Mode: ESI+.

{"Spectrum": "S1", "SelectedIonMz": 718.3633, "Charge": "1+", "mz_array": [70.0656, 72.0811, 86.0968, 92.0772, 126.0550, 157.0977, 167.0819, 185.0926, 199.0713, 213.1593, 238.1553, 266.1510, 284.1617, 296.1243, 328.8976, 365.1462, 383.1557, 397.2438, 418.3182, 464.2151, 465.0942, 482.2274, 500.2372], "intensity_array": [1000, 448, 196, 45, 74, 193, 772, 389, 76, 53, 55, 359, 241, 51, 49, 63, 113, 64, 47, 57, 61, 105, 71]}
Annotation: Likely formula C30H51N7O13 ([M+H]+, ion C30H52N7O13+). Likely class: Polypeptides. (p = 0.79). RT = 2.3 min.
Fragment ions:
500.2372 = C21H34N5O9+
296.1243 = C13H18N3O5+
266.1510 = C13H20N3O3+
238.1553 = C12H20N3O2+
213.1593 = C11H21N2O2+
199.0713 = C8H11N2O4+
185.0926 = C8H13N2O3+
167.0819 = C8H11N2O2+
157.0977 = C7H13N2O2+
126.0550 = C6H8NO2+
86.0968 = C5H12N+
72.0811 = C4H10N+
70.0656 = C4H8N+

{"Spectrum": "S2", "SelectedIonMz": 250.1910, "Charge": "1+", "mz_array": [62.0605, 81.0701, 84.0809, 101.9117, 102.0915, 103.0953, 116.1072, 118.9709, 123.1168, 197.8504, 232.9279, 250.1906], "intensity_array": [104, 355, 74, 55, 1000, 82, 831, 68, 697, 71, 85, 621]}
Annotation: Tentative formulas, best first: C14H24N3O+, score 0.39. Low-mass fragments fit 123.1168 C9H15+, 116.1072 C6H14NO+, 102.0915 C5H12NO+, 84.0809 C5H10N+, 81.0701 C6H9+, 62.0605 C2H8NO+. RT = 2.3 min

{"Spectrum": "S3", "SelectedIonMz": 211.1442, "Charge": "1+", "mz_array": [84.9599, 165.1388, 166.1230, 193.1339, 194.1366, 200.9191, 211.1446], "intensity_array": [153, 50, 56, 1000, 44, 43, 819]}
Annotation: [M+H]+ of C11H18N2O2; best candidate, uncertain: 8-(1H-imidazol-5-yl)octanoic acid, O=C(O)CCCCCCCc1cnc[nH]1. (p = 0.52). RT = 2.0 min.
Possible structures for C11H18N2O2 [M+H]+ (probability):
8-(1H-imidazol-5-yl)octanoic acid, O=C(O)CCCCCCCc1cnc[nH]1 0.52
something else 0.48
Fragment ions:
211.1446 = C11H19N2O2+ (precursor)
193.1339 = C11H17N2O+ loss of H2O
166.1230 = C10H16NO+ loss of CH3NO
165.1388 = C10H17N2+ loss of CH2O2

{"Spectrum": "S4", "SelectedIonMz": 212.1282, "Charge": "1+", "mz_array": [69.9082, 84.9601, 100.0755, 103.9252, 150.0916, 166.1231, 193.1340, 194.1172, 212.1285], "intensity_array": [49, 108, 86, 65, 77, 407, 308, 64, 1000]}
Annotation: Likely formula C11H17NO3 ([M+H]+, ion C11H18NO3+). A better scan would help confirm this. (p = 0.70). RT = 2.0 min.
Possible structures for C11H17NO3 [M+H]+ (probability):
C#CCCCC(=O)NC(C(=O)O)C(C)C (in silico) 0.11
C#CCCCC(=O)NCCCCC(=O)O (in silico) 0.05
something else 0.84
Fragment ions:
212.1285 = C11H18NO3+ (precursor)
194.1172 = C11H16NO2+ loss of H2O
166.1231 = C10H16NO+ loss of CH2O2
150.0916 = C9H12NO+ loss of C2H6O2
100.0755 = C5H10NO+ loss of C6H8O2

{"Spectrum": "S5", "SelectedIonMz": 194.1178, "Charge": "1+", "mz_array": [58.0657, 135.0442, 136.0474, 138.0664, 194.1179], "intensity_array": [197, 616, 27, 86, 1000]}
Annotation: [M]+ of C11H16NO2; best candidate, uncertain: (4-carboxyphenyl)methyl-trimethylazanium, C[N+](C)(C)Cc1ccc(C(=O)O)cc1. (p = 0.57). RT = 2.1 min.
Possible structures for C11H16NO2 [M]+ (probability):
(4-carboxyphenyl)methyl-trimethylazanium, C[N+](C)(C)Cc1ccc(C(=O)O)cc1 0.57
(3-carboxyphenyl)methyl-trimethylazanium, C[N+](C)(C)Cc1cccc(C(=O)O)c1 0.06
something else 0.37
Fragment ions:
194.1179 = C11H16NO2+ (precursor)
135.0442 = C8H7O2+ loss of C3H9N
58.0657 = C3H8N+ loss of C8H8O2

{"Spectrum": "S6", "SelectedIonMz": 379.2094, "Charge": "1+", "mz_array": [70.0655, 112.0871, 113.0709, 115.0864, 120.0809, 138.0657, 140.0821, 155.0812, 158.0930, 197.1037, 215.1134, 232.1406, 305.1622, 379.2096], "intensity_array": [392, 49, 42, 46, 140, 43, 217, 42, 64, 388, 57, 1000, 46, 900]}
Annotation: Likely Gly-Arg-Phe, NCC(=O)NC(CCCN=C(N)N)C(=O)NC(Cc1ccccc1)C(=O)O or a close isomer (C17H26N6O4, [M+H]+). Likely class: Polypeptides. (p = 0.71). RT = 2.1 min.
Possible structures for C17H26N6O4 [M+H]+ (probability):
Gly-Arg-Phe, NCC(=O)NC(CCCN=C(N)N)C(=O)NC(Cc1ccccc1)C(=O)O 0.71
something else 0.29
Fragment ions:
379.2096 = C17H27N6O4+ (precursor)
305.1622 = C15H21N4O3+ loss of C2H6N2O
232.1406 = C8H18N5O3+ loss of C9H9NO
215.1134 = C8H15N4O3+ loss of C9H12N2O
197.1037 = C8H13N4O2+ loss of C9H14N2O2
158.0930 = C6H12N3O2+
155.0812 = C7H11N2O2+
140.0821 = C6H10N3O+
138.0657 = C6H8N3O+
120.0809 = C8H10N+
115.0864 = C5H11N2O+
113.0709 = C5H9N2O+
112.0871 = C5H10N3+
70.0655 = C4H8N+

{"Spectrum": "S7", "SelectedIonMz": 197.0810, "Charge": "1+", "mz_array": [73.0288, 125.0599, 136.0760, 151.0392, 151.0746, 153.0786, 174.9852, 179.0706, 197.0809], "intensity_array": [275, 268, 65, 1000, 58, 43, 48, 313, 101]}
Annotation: [M+H]+ of C10H12O4; best candidate, uncertain: beta-Hydroxypropiovanillone, COc1cc(C(=O)CCO)ccc1O. Likely class: Organooxygen compounds. (p = 0.56). RT = 2.1 min.
Possible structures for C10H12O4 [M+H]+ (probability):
beta-Hydroxypropiovanillone, COc1cc(C(=O)CCO)ccc1O 0.56
3-hydroxy-1-(3-hydroxy-4-methoxyphenyl)propan-1-one, COc1ccc(C(=O)CCO)cc1O 0.03
something else 0.41
Fragment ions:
197.0809 = C10H13O4+ (precursor)
179.0706 = C10H11O3+ loss of H2O
151.0392 = C8H7O3+ loss of C2H6O
125.0599 = C7H9O2+ loss of C3H4O2
73.0288 = C3H5O2+ loss of C7H8O2

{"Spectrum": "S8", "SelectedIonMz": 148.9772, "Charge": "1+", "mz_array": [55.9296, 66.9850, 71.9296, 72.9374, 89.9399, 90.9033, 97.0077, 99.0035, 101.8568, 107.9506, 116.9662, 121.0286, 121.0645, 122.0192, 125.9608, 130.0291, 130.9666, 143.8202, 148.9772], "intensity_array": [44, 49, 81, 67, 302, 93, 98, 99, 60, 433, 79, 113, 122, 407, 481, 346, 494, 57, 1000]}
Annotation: Reads as inorganic or metal-containing ion. (p = 0.80). RT = 2.0 min

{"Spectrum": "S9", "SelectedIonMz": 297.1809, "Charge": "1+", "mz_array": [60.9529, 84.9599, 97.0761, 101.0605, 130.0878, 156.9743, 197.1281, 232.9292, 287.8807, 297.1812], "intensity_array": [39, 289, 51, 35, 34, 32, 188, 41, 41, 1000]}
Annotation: Ion formula probably C15H25N2O4+. A better scan would help confirm this. RT = 2.0 min

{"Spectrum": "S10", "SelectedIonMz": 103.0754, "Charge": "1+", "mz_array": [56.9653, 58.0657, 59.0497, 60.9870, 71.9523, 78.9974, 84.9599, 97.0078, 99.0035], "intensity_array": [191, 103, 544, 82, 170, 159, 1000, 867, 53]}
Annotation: Composition C5H11O2+; not identified further. Much of the strong signal is not assigned to this ion. RT = 2.0 min

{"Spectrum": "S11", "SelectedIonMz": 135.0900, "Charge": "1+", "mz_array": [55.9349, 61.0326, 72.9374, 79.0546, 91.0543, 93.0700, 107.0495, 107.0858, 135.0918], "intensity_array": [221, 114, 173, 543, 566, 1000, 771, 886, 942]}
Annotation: Low-mass fragments fit 107.0858 C8H11+, 93.0700 C7H9+, 91.0543 C7H7+. Commonly read as 91.0543 (benzyl or tropylium), though other structures fit. RT = 2.1 min

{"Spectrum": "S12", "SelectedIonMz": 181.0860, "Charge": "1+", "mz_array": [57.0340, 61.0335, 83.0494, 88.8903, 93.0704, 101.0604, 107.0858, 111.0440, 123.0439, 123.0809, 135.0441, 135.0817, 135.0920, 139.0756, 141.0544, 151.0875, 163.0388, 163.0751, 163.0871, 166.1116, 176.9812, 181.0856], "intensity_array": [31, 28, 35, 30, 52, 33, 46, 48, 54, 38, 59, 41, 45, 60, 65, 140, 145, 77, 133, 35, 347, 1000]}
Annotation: Composition C10H13O3+; not identified further. RT = 2.2 min

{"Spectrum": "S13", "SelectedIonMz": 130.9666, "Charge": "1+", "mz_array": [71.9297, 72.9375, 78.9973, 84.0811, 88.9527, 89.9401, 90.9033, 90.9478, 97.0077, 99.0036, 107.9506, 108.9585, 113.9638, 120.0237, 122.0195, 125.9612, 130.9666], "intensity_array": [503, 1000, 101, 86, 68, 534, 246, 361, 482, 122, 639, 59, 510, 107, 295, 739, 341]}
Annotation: Likely iron adduct ion: FeC2H5NO2+. (p = 0.97). RT = 2.1 min

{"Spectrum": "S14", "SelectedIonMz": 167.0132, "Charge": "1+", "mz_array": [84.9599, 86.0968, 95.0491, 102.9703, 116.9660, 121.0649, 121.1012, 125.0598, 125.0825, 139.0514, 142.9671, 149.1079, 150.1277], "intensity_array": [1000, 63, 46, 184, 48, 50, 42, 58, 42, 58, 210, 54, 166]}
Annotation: Reads as inorganic or metal-containing ion. A better scan would help confirm this. (p = 0.78). RT = 2.3 min

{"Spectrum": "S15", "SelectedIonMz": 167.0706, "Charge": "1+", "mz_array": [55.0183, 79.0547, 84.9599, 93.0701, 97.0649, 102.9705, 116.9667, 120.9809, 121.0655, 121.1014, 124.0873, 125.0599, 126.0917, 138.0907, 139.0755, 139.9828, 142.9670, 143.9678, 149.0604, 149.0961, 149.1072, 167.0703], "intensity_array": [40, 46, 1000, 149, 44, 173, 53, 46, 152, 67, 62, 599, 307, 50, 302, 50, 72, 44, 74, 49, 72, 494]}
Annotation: Ion formula probably C9H11O3+. RT = 2.1 min

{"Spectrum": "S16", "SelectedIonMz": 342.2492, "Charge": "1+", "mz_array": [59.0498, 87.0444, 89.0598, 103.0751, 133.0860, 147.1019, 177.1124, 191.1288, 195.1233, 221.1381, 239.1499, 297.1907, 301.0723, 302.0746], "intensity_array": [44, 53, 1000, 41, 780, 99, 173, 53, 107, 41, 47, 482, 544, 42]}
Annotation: Likely formula C15H32O7 ([M+NH4]+, ion C15H36NO7+). A better scan would help confirm this. (p = 0.73). RT = 2.3 min.
Possible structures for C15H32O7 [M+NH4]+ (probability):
CC(C)OCCOCCOCCOCCOCCOCCO 0.10
CCCOCCOCCOCCOCCOCCOCCO 0.03
something else 0.87
Fragment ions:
297.1907 = C13H29O7+ loss of C2H7N
239.1499 = C10H23O6+ loss of C5H13NO
195.1233 = C8H19O5+ loss of C7H17NO2
177.1124 = C8H17O4+ loss of C7H19NO3
147.1019 = C7H15O3+ loss of C8H21NO4
133.0860 = C6H13O3+
103.0751 = C5H11O2+
89.0598 = C4H9O2+
87.0444 = C4H7O2+
59.0498 = C3H7O+

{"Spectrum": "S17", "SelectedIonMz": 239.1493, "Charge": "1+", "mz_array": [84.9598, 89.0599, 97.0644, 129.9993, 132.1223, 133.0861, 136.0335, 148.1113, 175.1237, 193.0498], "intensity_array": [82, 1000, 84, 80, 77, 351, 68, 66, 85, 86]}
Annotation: [M+H]+ of C10H22O6, probably pentaethylene glycol, OCCOCCOCCOCCOCCO. (p = 0.76). RT = 2.3 min.
Possible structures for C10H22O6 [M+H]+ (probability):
pentaethylene glycol, OCCOCCOCCOCCOCCO 0.76
something else 0.24
Fragment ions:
133.0861 = C6H13O3+ from *CCOCCOCCO
97.0644 = C6H9O+ loss of C4H14O5
89.0599 = C4H9O2+ from *CCOCCO

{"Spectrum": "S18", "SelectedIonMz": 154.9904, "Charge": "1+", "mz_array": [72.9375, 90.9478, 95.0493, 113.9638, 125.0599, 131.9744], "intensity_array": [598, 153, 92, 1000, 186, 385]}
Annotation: Reads as inorganic or metal-containing ion. (p = 0.80). RT = 2.0 min

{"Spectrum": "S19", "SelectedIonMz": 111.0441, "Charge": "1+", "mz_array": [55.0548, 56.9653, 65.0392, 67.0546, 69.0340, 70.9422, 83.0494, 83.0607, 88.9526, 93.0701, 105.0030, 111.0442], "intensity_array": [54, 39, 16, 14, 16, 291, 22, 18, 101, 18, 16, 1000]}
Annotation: Likely formula C6H6O2 ([M+H]+, ion C6H7O2+). RT = 2.0 min

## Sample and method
Organism or sample type: Homo sapiens
MS platform: Q Exactive
Extract: 80% methanol
Time: 10:00 h
Material: saliva
Dataset: SEED - Saliva Dataset
MassIVE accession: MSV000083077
